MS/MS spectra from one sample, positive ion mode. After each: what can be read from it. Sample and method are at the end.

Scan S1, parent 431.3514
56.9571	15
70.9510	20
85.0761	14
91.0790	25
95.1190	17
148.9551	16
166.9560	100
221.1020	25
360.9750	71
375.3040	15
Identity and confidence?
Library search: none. No formula scored well. Observed at 33.1 min.

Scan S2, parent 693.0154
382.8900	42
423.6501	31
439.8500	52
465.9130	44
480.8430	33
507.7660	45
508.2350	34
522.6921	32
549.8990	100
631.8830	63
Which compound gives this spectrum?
Reads as inorganic or metal-containing ion. Observed at 33.1 min.

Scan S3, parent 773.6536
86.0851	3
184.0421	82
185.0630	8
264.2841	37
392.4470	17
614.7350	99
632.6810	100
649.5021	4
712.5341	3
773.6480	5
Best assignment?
Tentative composition C44H90N2O6P+. A better scan would help confirm this. Observed at 33.2 min.

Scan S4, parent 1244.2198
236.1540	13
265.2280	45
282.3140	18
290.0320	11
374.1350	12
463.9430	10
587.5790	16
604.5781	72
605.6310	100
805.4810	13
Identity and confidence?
Tentative composition C80H159N2O6+. Another ion of the same compound would help confirm this. Some main peaks are unassigned, so the spectrum may be mixed. Observed at 33.1 min.

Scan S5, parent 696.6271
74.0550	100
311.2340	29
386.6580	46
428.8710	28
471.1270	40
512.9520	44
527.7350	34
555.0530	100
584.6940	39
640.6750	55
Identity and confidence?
Tentative composition C44H83NNaO3+. Another ion of the same compound would help confirm this. Observed at 33.1 min.

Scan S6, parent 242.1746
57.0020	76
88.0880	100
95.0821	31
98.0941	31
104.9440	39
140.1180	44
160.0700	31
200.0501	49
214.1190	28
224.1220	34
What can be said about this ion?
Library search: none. No formula scored well. Observed at 33.1 min.

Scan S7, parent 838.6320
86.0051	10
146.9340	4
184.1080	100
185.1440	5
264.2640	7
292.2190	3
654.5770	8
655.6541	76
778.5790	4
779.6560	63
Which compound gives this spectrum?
Tentative composition C48H89NO8P+. Observed at 33.1 min.

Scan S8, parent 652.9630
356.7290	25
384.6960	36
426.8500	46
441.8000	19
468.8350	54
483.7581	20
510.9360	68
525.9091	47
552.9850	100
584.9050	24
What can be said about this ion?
Reads as inorganic or metal-containing ion. Observed at 33.1 min.

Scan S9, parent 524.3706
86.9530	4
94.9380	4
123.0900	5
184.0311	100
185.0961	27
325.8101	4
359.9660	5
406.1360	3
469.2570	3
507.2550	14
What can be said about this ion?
Tentative composition C26H55NO7P+. Observed at 33.1 min.

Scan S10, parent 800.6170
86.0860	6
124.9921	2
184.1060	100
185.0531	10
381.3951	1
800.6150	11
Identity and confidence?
Tentative composition C45H87NO8P+. Some main peaks are unassigned, so the spectrum may be mixed. Observed at 33.2 min.

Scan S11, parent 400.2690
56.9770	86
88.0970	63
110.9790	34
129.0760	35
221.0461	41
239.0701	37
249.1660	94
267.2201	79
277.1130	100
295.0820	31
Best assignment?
Tentative composition C21H38NO6+. A better scan would help confirm this. Some main peaks are unassigned, so the spectrum may be mixed. Observed at 33.1 min.

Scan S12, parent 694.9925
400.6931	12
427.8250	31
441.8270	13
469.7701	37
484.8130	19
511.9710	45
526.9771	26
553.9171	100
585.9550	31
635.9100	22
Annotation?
Reads as inorganic or metal-containing ion. Observed at 33.1 min.

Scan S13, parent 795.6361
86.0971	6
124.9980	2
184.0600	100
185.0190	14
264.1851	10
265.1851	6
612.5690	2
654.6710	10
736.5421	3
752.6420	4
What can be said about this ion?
Tentative composition C44H89N2NaO6P+. Another ion of the same compound would help confirm this. Observed at 33.2 min.

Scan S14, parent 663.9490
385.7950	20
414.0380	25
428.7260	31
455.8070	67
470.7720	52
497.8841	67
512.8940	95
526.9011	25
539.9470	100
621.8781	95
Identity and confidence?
Reads as inorganic or metal-containing ion. Observed at 33.2 min.

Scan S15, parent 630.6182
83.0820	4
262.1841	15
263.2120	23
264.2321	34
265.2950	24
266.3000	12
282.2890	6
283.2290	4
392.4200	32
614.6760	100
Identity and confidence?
Composition C42H80NO2+; not identified further. A better scan would help confirm this. Some main peaks are unassigned, so the spectrum may be mixed. Observed at 33.2 min.

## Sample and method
Species: Homo sapiens
Acquired on: Orbitrap Eclipse
Study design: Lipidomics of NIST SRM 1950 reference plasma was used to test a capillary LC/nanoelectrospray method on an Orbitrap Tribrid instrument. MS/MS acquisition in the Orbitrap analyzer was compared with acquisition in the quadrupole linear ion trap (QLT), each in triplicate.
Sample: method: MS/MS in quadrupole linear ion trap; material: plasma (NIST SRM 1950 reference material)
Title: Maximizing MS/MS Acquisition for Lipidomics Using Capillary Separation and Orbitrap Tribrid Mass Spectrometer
Keywords: lipidomics, nanoLC, tribrid instrument
MassIVE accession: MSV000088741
